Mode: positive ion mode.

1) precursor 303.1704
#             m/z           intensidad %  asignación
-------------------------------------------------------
1             124.0730      11.3
2             138.0914      17.3          C8H12NO+
3             180.1022      100.0         C10H14NO2+
4             253.1690      4.4
5             281.0355      4.5
6             303.1718      8.0           precursor
Annotation: C17H23N2O3+; most likely C17H22N2O3 as [M+H]+. No structure assigned. A better scan would help confirm this. It comes off at 2.6 min.

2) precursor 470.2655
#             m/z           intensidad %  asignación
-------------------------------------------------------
1             107.0529      15.8
2             127.0738      16.3
3             147.0755      15.8          C5H11N2O3+
4             150.0642      13.3
5             152.0686      16.8
6             154.1030      13.3
7             177.0528      17.3          C5H9N2O5+
8             198.0257      14.3
9             213.9634      14.3
10            233.1870      17.3          C11H25N2O3+
11            236.1270      100.0
12            237.1331      16.8
13            294.2154      33.7
14            296.0690      68.9
15            307.2034      26.5
16            310.6842      13.8
17            324.2269      36.7          C17H30N3O3+
18            347.0124      16.3
19            352.9939      24.0
20            369.0302      14.3
21            369.1279      13.8
22            370.1900      15.8
23            400.1881      13.8          C21H26N3O5+
24            414.0171      15.3
25            416.9897      13.8
26            425.1146      13.8
27            467.7929      19.4
28            470.2679      87.3
Annotation: Ion formula probably C26H36N3O5+. A better scan would help confirm this. It comes off at 2.6 min.

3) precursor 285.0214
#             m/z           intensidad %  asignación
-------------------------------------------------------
1             92.0496       6.2           C6H6N+ (piece *c1ccc(N)cc1)
2             108.0446      9.8           C6H6NO+
3             156.0120      100.0         C6H6NO2S+ (piece *S(=O)(=O)c1ccc(N)cc1)
4             157.0165      10.8
5             285.0204      50.0          precursor
Annotation: [M+H]+ of C10H9ClN4O2S, probably Sulfachloropyridazine, Nc1ccc(S(=O)(=O)Nc2ccc(Cl)nn2)cc1. Likely class: Benzene and substituted derivatives. It comes off at 2.5 min.
Ranked candidates for C10H9ClN4O2S [M+H]+: 0.72 Sulfachloropyridazine, Nc1ccc(S(=O)(=O)Nc2ccc(Cl)nn2)cc1 | 0.09 Sulfaclozine, Nc1ccc(S(=O)(=O)Nc2cncc(Cl)n2)cc1 | 0.19 something else

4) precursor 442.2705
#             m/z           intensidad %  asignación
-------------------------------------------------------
1             107.0485      2.6           C7H7O+
2             205.1335      6.8           C12H17N2O+
3             206.1176      25.4          C12H16NO2+
4             207.1189      3.2
5             208.1173      1.1
6             223.1499      1.1           C17H19+
7             276.2072      4.9           C16H26N3O+
8             277.1911      6.9           C16H25N2O2+
9             278.1892      1.1
10            294.2131      6.6
11            295.2225      1.2
12            330.1764      1.1
13            425.2469      2.9           C25H33N2O4+
14            426.2421      1.4           C24H32N3O4+
15            440.2534      5.4
16            442.2714      100.0         precursor
Annotation: C25H36N3O4+; most likely C25H35N3O4 as [M+H]+. No structure assigned. Likely class: Phenols. It comes off at 2.6 min.
Ranked candidates for C25H35N3O4 [M+H]+: 0.11 NCCCCN(CCCNC(=O)CCc1ccc(O)cc1)C(=O)CCc1ccc(O)cc1 (in silico) | 0.05 O=C(CCc1ccc(O)cc1)NCCCCNCCCNC(=O)CCc1ccc(O)cc1 (in silico) | 0.84 something else

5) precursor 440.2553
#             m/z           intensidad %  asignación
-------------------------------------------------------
1             147.0142      8.1
2             147.0442      35.9          C9H7O2+
3             148.0501      8.1
4             163.0311      5.7
5             169.1102      6.8
6             177.0736      4.8
7             182.0824      4.4           C9H12NO3+
8             200.9871      4.6
9             206.1174      51.1          C12H16NO2+
10            207.1309      4.4
11            223.1062      4.8           C11H15N2O3+
12            251.1203      4.3           C16H15N2O+
13            273.1096      5.4
14            277.1321      7.0
15            277.1913      11.9          C16H25N2O2+
16            278.1959      9.4
17            294.2155      43.7          C16H28N3O2+
18            295.2212      11.3
19            299.2014      4.3           C20H27O2+
20            301.0666      4.4
21            332.1772      5.1
22            341.6555      4.3
23            376.6932      4.6
24            378.0968      4.4
25            391.9962      4.4
26            399.0572      4.3
27            423.0158      4.4
28            440.2560      100.0         precursor
Annotation: C25H34N3O4+; most likely C25H33N3O4 as [M+H]+. No structure assigned. It comes off at 2.5 min.
Ranked candidates for C25H33N3O4 [M+H]+: 0.16 O=C(C=Cc1ccc(O)cc1)NCCCCNCCCNC(=O)CCc1ccc(O)cc1 (in silico) | 0.84 something else

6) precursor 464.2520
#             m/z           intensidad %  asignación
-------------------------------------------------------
1             97.0311       8.1
2             103.1195      5.8
3             105.0440      5.8
4             140.0707      9.0
5             143.9815      5.0
6             147.0515      4.8
7             159.0093      5.4
8             175.0415      5.0           C10H7O3+
9             181.1008      7.5
10            187.0510      4.8
11            203.0312      6.0           C9H8NaO4+
12            204.1492      6.5
13            227.1033      8.3
14            248.0908      4.8
15            255.0055      5.4
16            263.0658      5.8           C15H12NaO3+
17            288.1288      5.0
18            297.1236      5.4
19            350.8700      5.4
20            359.1754      5.0
21            370.2048      4.8           C22H28NO4+
22            373.2346      6.2
23            382.2349      6.7
24            395.7033      5.0
25            416.9670      6.7
26            425.1813      5.4
27            462.2383      19.6
28            464.2502      100.0         precursor
Annotation: C25H35N3NaO4+; most likely C25H35N3O4 as [M+Na]+. No structure assigned. Likely class: Phenols. Another ion of the same compound would help confirm this. It comes off at 2.6 min.

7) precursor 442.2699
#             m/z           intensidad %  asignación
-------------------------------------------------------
1             86.0955       2.2           C5H12N+
2             112.1110      2.0           C7H14N+
3             147.0433      8.4
4             173.1268      2.2
5             201.1306      2.0           C14H17O+
6             205.1355      7.7           C12H17N2O+
7             206.1172      46.9          C12H16NO2+
8             207.1187      3.3
9             214.1198      2.1           C9H16N3O3+
10            223.1445      2.9           C12H19N2O2+
11            276.2088      3.9           C16H26N3O+
12            277.1886      7.4
13            278.1982      2.4
14            294.2195      20.6
15            295.2154      2.1
16            425.2511      4.8
17            440.2538      31.5
18            442.2699      100.0         precursor
Annotation: Ion formula probably C25H36N3O4+. A better scan would help confirm this. It comes off at 2.6 min.

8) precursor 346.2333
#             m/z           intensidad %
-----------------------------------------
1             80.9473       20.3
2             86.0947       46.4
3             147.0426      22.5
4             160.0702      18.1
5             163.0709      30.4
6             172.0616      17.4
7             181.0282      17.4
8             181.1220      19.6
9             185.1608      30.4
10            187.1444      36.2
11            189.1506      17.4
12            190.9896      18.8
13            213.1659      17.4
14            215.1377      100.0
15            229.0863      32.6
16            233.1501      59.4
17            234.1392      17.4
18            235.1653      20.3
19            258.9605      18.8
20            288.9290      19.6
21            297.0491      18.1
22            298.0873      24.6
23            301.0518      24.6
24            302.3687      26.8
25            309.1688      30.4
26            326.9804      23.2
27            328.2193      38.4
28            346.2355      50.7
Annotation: Ion formula C16H32N3O5+; adduct and structure open. A better scan would help confirm this. It comes off at 2.6 min.

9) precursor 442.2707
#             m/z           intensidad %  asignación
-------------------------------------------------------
1             107.0500      1.5           C7H7O+
2             147.0443      4.3           C9H7O2+
3             149.0592      2.4           C9H9O2+
4             205.1332      5.3           C12H17N2O+
5             206.1179      34.4          C12H16NO2+
6             207.1193      2.4
7             220.1357      2.8           C13H18NO2+
8             276.2072      3.1           C16H26N3O+
9             277.1929      8.5
10            294.2165      5.4           C16H28N3O2+
11            295.2216      1.4
12            425.2440      4.0           C25H33N2O4+
13            440.2525      11.6
14            442.2727      100.0         precursor
Annotation: C25H36N3O4+; most likely C25H35N3O4 as [M+H]+. No structure assigned. Likely class: Phenols. It comes off at 2.6 min.
Ranked candidates for C25H35N3O4 [M+H]+: 0.11 NCCCCN(CCCNC(=O)CCc1ccc(O)cc1)C(=O)CCc1ccc(O)cc1 (in silico) | 0.05 O=C(CCc1ccc(O)cc1)NCCCCNCCCNC(=O)CCc1ccc(O)cc1 (in silico) | 0.84 something else

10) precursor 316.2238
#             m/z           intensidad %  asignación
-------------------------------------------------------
1             86.0979       17.4          C5H12N+
2             105.0330      14.9          C7H5O+
3             149.0600      100.0         C9H9O2+
4             150.0600      8.3
5             157.1330      9.2           C8H17N2O+
6             185.1264      9.4
Annotation: C15H30N3O4+; most likely C15H29N3O4 as [M+H]+. No structure assigned. A better scan would help confirm this. It comes off at 2.5 min.
Ranked candidates for C15H29N3O4 [M+H]+: 0.10 Ala-Leu-Leu, CC(C)CC(NC(=O)C(CC(C)C)NC(=O)C(C)N)C(=O)O | 0.04 Ala-Leu-Ile, CCC(C)C(NC(=O)C(CC(C)C)NC(=O)C(C)N)C(=O)O | 0.03 Ala-Ile-Ile, CCC(C)C(NC(=O)C(NC(=O)C(C)N)C(C)CC)C(=O)O | 0.03 Ala-Ile-Leu, CCC(C)C(NC(=O)C(C)N)C(=O)NC(CC(C)C)C(=O)O | 0.80 something else

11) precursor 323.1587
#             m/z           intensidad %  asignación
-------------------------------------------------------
1             93.0004       6.3
2             95.0503       5.8           C6H7O+
3             117.0538      9.8           C5H9O3+
4             119.0488      6.6           C8H7O+
5             120.0634      8.1
6             124.0748      53.6          C7H10NO+
7             128.0588      11.8
8             132.9426      6.6
9             136.0800      14.7
10            137.0555      6.1           C3H9N2O4+
11            137.0735      6.9
12            138.0952      6.6
13            148.0457      7.5
14            150.0774      9.2           C5H12NO4+
15            164.0729      62.8          C9H10NO2+
16            165.0777      11.5
17            175.0679      9.2
18            177.9271      6.9
19            182.0497      7.8
20            182.0818      100.0         C9H12NO3+
21            183.0855      14.7
22            190.0848      7.2
23            245.0893      6.6
24            259.1633      6.9
25            264.0904      8.1           C13H14NO5+
26            283.1382      6.9
27            291.0755      10.1
28            298.8124      9.2
Annotation: Ion formula probably C16H23N2O5+. It comes off at 2.6 min.

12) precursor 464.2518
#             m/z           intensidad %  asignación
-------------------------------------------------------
1             75.0564       8.1           C2H7N2O+
2             112.0874      6.2           C5H10N3+
3             140.0384      6.4
4             159.0109      6.2
5             161.0043      6.9
6             166.0857      5.7
7             202.1099      10.5          C9H16NO4+
8             212.0633      5.7
9             229.0756      6.9
10            241.0721      6.7
11            245.0780      6.4           C12H14NaO4+
12            247.9879      6.2
13            249.1288      6.7
14            250.0513      6.4
15            251.0379      6.7
16            269.9981      6.7
17            277.0670      6.7
18            290.1326      6.9
19            292.1874      6.0           C15H27NNaO3+
20            297.9590      6.9
21            311.1681      6.4
22            314.0860      7.1
23            316.8715      5.7
24            339.2225      5.7
25            401.9692      6.0
26            452.6509      7.6
27            455.7959      6.2
28            464.2497      100.0         precursor
Annotation: C25H35N3NaO4+; most likely C25H35N3O4 as [M+Na]+. No structure assigned. Likely class: Phenols. Another ion of the same compound would help confirm this. It comes off at 2.6 min.

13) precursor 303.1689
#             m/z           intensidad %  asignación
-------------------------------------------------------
1             85.0847       7.4
2             86.0979       20.3          C5H12N+
3             113.0600      6.3           C6H9O2+
4             121.0867      7.1           C5H13O3+
5             124.0750      6.6           C7H10NO+
6             129.1047      9.1
7             143.1172      10.6          C7H15N2O+
8             165.0636      8.0
9             173.1358      6.9
10            180.0491      6.0
11            180.1006      100.0         C10H14NO2+
12            181.1026      12.0
13            205.1257      8.3
14            209.1328      6.9           C16H17+
15            212.1053      7.4
16            215.0256      6.6
17            219.0184      6.6
18            219.0791      6.6           C11H11N2O3+
19            228.0664      11.4
20            239.9958      7.1
21            241.0409      5.7
22            243.0088      8.3
23            258.1040      6.6
24            260.0506      7.4
25            263.0814      5.1
26            271.0593      7.7
27            301.1551      15.7
28            303.1700      32.0          precursor
Annotation: C17H23N2O3+; most likely C17H22N2O3 as [M+H]+. No structure assigned. A better scan would help confirm this. It comes off at 2.6 min.

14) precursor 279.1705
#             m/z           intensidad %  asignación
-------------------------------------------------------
1             81.0727       5.9
2             86.0933       19.9
3             87.0426       5.9           C4H7O2+
4             87.1018       4.7
5             120.0423      4.3
6             120.0603      9.0
7             120.0810      100.0         C8H10N+
8             121.0796      5.7
9             124.0857      6.9
10            130.0516      12.1          C5H8NO3+
11            132.0960      9.9
12            135.0052      12.5
13            137.0764      5.4
14            139.1482      5.4           C10H19+
15            150.0289      6.6
16            159.1103      9.2
17            166.0799      6.1
18            178.0600      5.7
19            179.1063      7.1           C11H15O2+
20            187.0100      5.2
21            188.0616      6.1
22            191.0651      7.1
23            198.0611      5.0
24            200.0319      4.5
25            215.0822      7.3
26            220.0917      5.9
27            225.0291      6.1
28            279.1745      15.8          precursor
Annotation: C15H23N2O3+; most likely C15H22N2O3 as [M+H]+. No structure assigned. Likely class: Carboxylic acids and derivatives. It comes off at 2.5 min.

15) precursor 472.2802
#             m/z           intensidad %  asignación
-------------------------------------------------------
1             137.0609      19.6          C8H9O2+
2             176.9121      11.4
3             179.0640      8.5
4             185.0348      8.2
5             187.1060      8.5
6             192.0431      8.5
7             193.0036      10.7
8             201.1335      14.5
9             206.1160      46.0
10            225.1338      8.8
11            229.1529      8.5           C11H21N2O3+
12            236.1217      22.4          C15H14N3+
13            237.1425      12.6
14            241.0948      8.5
15            269.0482      9.5
16            276.2177      10.4          C14H30NO4+
17            277.2127      12.0          C13H29N2O4+
18            291.0089      9.5
19            303.0356      9.5
20            306.0643      13.9
21            324.2186      17.0          C18H30NO4+
22            325.2356      12.6          C19H33O4+
23            330.1503      9.5
24            365.0342      8.5
25            452.2068      8.8
26            454.1701      8.5
27            470.7649      9.1
28            472.2796      100.0         precursor
Annotation: Ion formula probably C26H38N3O5+. A better scan would help confirm this. It comes off at 2.7 min.

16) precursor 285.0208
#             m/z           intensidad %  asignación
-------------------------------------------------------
1             81.0707       4.0           C6H9+
2             83.0886       4.3
3             92.0487       34.5          C6H6N+ (piece *c1ccc(N)cc1)
4             108.0453      22.4          C6H6NO+
5             135.1186      6.0
6             156.0123      100.0         C6H6NO2S+ (piece *S(=O)(=O)c1ccc(N)cc1)
7             165.1658      4.3
8             216.1136      5.1
9             285.0223      25.4          precursor
Annotation: [M+H]+ of C10H9ClN4O2S, probably Sulfachloropyridazine, Nc1ccc(S(=O)(=O)Nc2ccc(Cl)nn2)cc1. It comes off at 2.5 min.
Ranked candidates for C10H9ClN4O2S [M+H]+: 0.86 Sulfachloropyridazine, Nc1ccc(S(=O)(=O)Nc2ccc(Cl)nn2)cc1 | 0.04 Sulfaclozine, Nc1ccc(S(=O)(=O)Nc2cncc(Cl)n2)cc1 | 0.10 something else

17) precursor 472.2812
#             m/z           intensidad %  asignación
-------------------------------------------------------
1             137.0594      11.5          C8H9O2+
2             138.0626      4.1
3             147.0430      9.6
4             176.0679      4.0           C5H10N3O4+
5             177.0532      4.5
6             186.1883      6.1
7             187.1007      4.3
8             206.0933      6.0           C10H12N3O2+
9             206.1181      24.5          C12H16NO2+
10            207.1213      12.4
11            235.1442      7.0           C13H19N2O2+
12            236.1268      27.7
13            237.1313      9.2
14            261.1180      5.0
15            277.1915      4.7           C16H25N2O2+
16            294.2184      7.1           C16H28N3O2+
17            298.0746      5.7
18            307.2031      4.1           C17H27N2O3+
19            324.2202      4.0           C18H30NO4+
20            331.2274      5.1
21            356.0006      4.1
22            405.2011      4.2
23            420.8394      4.2
24            423.2286      4.6           C25H31N2O4+
25            445.0806      4.3
26            455.2523      6.0           C26H35N2O5+
27            470.2644      13.6
28            472.2802      100.0         precursor
Annotation: C26H38N3O5+; most likely C26H37N3O5 as [M+H]+. No structure assigned. Likely class: Phenols. A better scan would help confirm this. It comes off at 2.6 min.

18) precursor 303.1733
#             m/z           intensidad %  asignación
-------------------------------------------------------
1             81.0703       5.3           C6H9+
2             86.0950       4.3           C5H12N+
3             112.0759      4.9           C6H10NO+
4             120.0785      10.7
5             124.0759      18.3          C7H10NO+
6             126.9655      5.1
7             129.1039      6.8           C6H13N2O+
8             134.0988      4.3           C9H12N+
9             136.0758      5.5           C8H10NO+
10            143.1191      22.4          C7H15N2O+
11            144.0299      6.0
12            173.9867      4.7
13            180.1016      100.0         C10H14NO2+
14            181.1001      6.4           C14H13+
15            187.1333      4.1           C10H19O3+
16            187.9877      4.5
17            189.9879      4.1
18            197.0146      4.5
19            243.1111      7.3           C14H15N2O2+
20            260.0280      5.8
21            265.1799      4.5
22            284.1589      5.1
23            301.0815      5.3
24            303.1721      19.4          precursor
Annotation: C17H23N2O3+; most likely C17H22N2O3 as [M+H]+. No structure assigned. A better scan would help confirm this. It comes off at 2.6 min.

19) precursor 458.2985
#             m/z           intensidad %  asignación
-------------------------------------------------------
1             90.0608       8.5
2             117.0650      10.1
3             117.1009      35.5
4             129.0639      11.6
5             138.0923      13.2          C8H12NO+
6             143.1161      16.7
7             194.0823      10.7          C10H12NO3+
8             197.1305      11.3          C10H17N2O2+
9             211.1065      29.2
10            215.0137      8.8
11            222.9478      10.4
12            228.1338      100.0
13            229.1400      28.0
14            231.1365      9.4
15            231.1702      12.0          C11H23N2O3+
16            243.1251      10.1
17            289.1217      9.1
18            308.1114      13.2
19            337.1054      10.1
20            341.2176      36.8          C16H29N4O4+
21            344.0074      11.0
22            346.8983      11.3
23            359.2332      12.9
24            376.8239      8.8
25            398.9319      8.8
26            408.1563      8.8
27            415.2484      9.4
28            440.5113      8.8
Annotation: Ion formula probably C21H40N5O6+. A better scan would help confirm this. It comes off at 2.6 min.

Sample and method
Sample origin: Homo sapiens
Acquired on: impact
This injection: clinical group: healthy; time: day 0; extract: ethanol-water (9:1); method: C18 reverse phase, ESI positive, Maxis Impact HD; material: feces
Title: Malawi Legume Study
